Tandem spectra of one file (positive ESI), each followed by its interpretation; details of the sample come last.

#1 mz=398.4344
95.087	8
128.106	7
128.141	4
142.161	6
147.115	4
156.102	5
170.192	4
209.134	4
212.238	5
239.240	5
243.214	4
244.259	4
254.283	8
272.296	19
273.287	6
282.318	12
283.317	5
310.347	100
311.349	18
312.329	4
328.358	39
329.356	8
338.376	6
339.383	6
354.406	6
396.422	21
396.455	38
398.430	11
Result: Ion formula C26H56NO+; adduct and structure open. A better scan would help confirm this. Confidence 0.92. Eluted at 566 s.
Fragment ions: 212.238 = C14H30N+ | 272.296 = C17H38NO+ | 282.318 = C19H40N+ | 310.347 = C21H44N+ | 312.329 = C20H42NO+ | 328.358 = C21H46NO+

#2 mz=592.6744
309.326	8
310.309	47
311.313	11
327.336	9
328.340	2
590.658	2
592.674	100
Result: Best ion formula, uncertain: C41H86N+. Eluted at 567 s.

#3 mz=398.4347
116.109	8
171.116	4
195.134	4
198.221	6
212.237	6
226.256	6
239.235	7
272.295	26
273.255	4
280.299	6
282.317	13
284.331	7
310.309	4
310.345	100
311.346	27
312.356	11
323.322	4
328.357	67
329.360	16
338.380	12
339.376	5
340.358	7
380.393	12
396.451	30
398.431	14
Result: Best ion formula, uncertain: C26H56NO+. A better scan would help confirm this. Eluted at 567 s.

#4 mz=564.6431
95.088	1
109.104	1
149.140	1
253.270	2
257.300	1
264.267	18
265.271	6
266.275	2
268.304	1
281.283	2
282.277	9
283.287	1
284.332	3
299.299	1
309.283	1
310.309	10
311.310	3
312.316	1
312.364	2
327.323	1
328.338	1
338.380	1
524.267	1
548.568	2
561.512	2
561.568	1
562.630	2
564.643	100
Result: Ion formula C39H82N+; adduct and structure open. Eluted at 567 s.

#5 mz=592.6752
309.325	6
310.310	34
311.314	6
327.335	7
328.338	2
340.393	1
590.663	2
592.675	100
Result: Best ion formula, uncertain: C41H86N+. Eluted at 568 s.

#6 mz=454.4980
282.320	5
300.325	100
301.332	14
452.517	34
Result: Best ion formula, uncertain: C30H64NO+. Confidence 0.81. Eluted at 569 s.
Fragment ions: 300.325 = C19H42NO+

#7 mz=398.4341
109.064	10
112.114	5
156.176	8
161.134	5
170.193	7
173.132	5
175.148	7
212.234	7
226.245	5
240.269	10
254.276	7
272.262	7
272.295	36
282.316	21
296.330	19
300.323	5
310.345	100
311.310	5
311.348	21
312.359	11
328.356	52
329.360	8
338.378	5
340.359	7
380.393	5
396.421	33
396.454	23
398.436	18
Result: Ion formula C26H56NO+; adduct and structure open. A better scan would help confirm this. Eluted at 571 s.

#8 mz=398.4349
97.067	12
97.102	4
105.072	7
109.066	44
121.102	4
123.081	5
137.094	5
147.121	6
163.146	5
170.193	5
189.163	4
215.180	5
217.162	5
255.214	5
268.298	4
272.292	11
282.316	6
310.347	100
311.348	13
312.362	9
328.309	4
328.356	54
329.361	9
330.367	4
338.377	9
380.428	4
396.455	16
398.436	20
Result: Best ion formula, uncertain: C26H56NO+. A better scan would help confirm this. Eluted at 572 s.

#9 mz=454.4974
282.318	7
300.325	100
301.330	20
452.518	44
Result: Best ion formula, uncertain: C30H64NO+. Confidence 0.81. Eluted at 574 s.
Fragment ions: 282.318 = C19H40N+ | 300.325 = C19H42NO+

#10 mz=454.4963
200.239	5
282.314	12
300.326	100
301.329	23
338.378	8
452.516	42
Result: Best ion formula, uncertain: C30H64NO+. Confidence 0.81. Eluted at 576 s.
Fragment ions: 200.239 = C13H30N+ | 300.326 = C19H42NO+ | 338.378 = C23H48N+

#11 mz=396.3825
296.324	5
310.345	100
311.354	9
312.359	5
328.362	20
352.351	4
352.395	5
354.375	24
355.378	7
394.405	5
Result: Best ion formula, uncertain: C25H50NO2+. A better scan would help confirm this. Eluted at 579 s.

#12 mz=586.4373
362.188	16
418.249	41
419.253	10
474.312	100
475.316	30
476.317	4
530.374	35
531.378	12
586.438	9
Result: Ion C36H61NO3P+, likely [M+H]+ of C36H60NO3P; structure open. Confidence 0.83. Eluted at 580 s.
Fragment ions: 362.188 = C20H29NO3P+ | 474.312 = C28H45NO3P+ | 530.374 = C32H53NO3P+ | 586.438 = C36H61NO3P+ precursor
Candidates for C36H60NO3P [M+H]+, with the chance of each: CCCCN(CCCC)P(=O)(Oc1ccc(C(C)(C)C)cc1C(C)(C)C)Oc1ccc(C(C)(C)C)cc1C(C)(C)C (in silico) (0.11) | CC(C)(C)c1cc(C(C)(C)C)c(OP(N)(=O)Oc2c(C(C)(C)C)cc(C(C)(C)C)cc2C(C)(C)C)c(C(C)(C)C)c1 (in silico) (0.03) | something else (0.86)

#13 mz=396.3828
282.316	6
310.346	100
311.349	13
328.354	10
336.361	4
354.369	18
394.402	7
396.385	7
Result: Best ion formula, uncertain: C25H50NO2+. A better scan would help confirm this. Eluted at 581 s.

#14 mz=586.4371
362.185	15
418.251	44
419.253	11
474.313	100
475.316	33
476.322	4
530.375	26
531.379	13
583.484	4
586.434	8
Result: Ion C36H61NO3P+, likely [M+H]+ of C36H60NO3P; structure open. Likely class: Benzene and substituted derivatives. Confidence 0.82. Eluted at 582 s.
Fragment ions: 418.251 = C24H37NO3P+ | 474.313 = C28H45NO3P+ | 530.375 = C32H53NO3P+ | 586.434 = C36H61NO3P+ precursor
Candidates for C36H60NO3P [M+H]+, with the chance of each: CCCCN(CCCC)P(=O)(Oc1ccc(C(C)(C)C)cc1C(C)(C)C)Oc1ccc(C(C)(C)C)cc1C(C)(C)C (in silico) (0.11) | CC(C)(C)c1cc(C(C)(C)C)c(OP(N)(=O)Oc2c(C(C)(C)C)cc(C(C)(C)C)cc2C(C)(C)C)c(C(C)(C)C)c1 (in silico) (0.03) | something else (0.86)

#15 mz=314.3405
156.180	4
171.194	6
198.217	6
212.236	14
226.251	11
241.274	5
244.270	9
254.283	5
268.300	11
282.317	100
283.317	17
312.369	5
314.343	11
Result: Best ion formula, uncertain: C20H44NO+. A better scan would help confirm this. Confidence 0.80. Eluted at 583 s.
Fragment ions: 268.300 = C18H38N+ | 282.317 = C19H40N+ | 314.343 = C20H44NO+ precursor

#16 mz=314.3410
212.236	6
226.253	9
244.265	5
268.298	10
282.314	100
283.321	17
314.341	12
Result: Best ion formula, uncertain: C20H44NO+. A better scan would help confirm this. Eluted at 584 s.

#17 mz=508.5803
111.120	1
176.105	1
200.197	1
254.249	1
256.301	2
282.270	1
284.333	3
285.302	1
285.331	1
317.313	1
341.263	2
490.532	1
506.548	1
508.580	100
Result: Ion formula C35H74N+; adduct and structure open. Eluted at 586 s.

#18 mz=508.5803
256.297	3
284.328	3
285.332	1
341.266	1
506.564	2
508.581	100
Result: Ion formula C35H74N+; adduct and structure open. A better scan would help confirm this. Eluted at 587 s.

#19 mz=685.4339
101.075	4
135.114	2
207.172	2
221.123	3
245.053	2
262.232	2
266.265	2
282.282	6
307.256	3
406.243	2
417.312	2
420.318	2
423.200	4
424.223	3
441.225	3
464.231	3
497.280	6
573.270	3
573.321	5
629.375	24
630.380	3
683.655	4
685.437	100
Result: Ion formula C42H63NaO4P+; adduct and structure open. Another ion of the same compound would help confirm this. Eluted at 591 s.

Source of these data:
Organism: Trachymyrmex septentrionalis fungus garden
MS platform: maXis
Method: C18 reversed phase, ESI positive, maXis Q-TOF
Extract: dichloromethane:methanol 2:1
Material: fungus garden
Project: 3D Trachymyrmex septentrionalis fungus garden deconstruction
